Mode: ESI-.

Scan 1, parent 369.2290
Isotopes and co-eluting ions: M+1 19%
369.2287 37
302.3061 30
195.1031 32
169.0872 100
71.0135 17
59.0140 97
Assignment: Tentatively TXB2, CCCCCC(O)C=CC1OC(O)CC(O)C1CC=CCCCC(=O)O (C20H34O6, [M-H]-). RT 672 s. Collision energy 40.
Possible structures for C20H34O6 [M-H]- (probability): 0.55 TXB2, CCCCCC(O)C=CC1OC(O)CC(O)C1CC=CCCCC(=O)O | 0.04 CCCCCC(O)C1CC(O)C(C=CC(O)CC=CCCCC(=O)O)O1 | 0.41 not listed
Peak assignments: 369.2287 = C20H33O6- (precursor) | 195.1031 = C11H15O3- | 169.0872 = C9H13O3- | 71.0135 = C3H3O2- | 59.0140 = C2H3O2-

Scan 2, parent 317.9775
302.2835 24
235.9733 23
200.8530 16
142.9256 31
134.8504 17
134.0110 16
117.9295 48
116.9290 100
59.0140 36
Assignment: Reads as inorganic or metal-containing ion. The spectrum may be mixed. RT 671 s. Collision energy 40.

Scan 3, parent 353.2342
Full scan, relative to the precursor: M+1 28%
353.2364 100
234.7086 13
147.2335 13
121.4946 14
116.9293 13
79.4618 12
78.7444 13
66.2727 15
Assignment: Tentative composition C20H33O5-. A better scan would help confirm this. RT 669 s. Collision energy 40.

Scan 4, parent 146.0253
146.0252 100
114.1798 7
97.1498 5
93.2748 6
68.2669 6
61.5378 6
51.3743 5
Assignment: Tentative composition C8H4NO2-. A better scan would help confirm this. RT 669 s. Collision energy 40.

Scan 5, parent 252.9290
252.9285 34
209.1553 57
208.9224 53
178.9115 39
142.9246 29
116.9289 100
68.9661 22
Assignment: Reads as inorganic or metal-containing ion. The spectrum may be mixed. RT 671 s. Collision energy 40.

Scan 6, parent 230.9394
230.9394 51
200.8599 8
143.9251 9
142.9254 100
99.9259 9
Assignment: Reads as inorganic or metal-containing ion. RT 674 s. Collision energy 40.

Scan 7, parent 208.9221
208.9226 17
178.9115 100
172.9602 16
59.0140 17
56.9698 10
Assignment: Reads as inorganic or metal-containing ion. A better scan would help confirm this. The spectrum may be mixed. RT 674 s. Collision energy 40.

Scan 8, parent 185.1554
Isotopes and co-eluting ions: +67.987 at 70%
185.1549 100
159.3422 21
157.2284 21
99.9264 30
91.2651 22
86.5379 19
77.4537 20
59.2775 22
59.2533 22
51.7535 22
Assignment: The ion is C11H21O2-. A better scan would help confirm this. Some main peaks are unassigned, so the spectrum may be mixed. RT 670 s. Collision energy 40.

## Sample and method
Species: Mus musculus
Acquired on: Thermo Q Exactive HF hybrid Orbitrap
Genotype: Shank3b knockout
Material: anterior cingulate cortex
This injection: treatment: KO; sample source: Anterior Cingulate Cortex; chromatography: Reversed phase; Thermo Hypersil GOLD aQ (100 x 2.1mm,1.9um)
Dataset: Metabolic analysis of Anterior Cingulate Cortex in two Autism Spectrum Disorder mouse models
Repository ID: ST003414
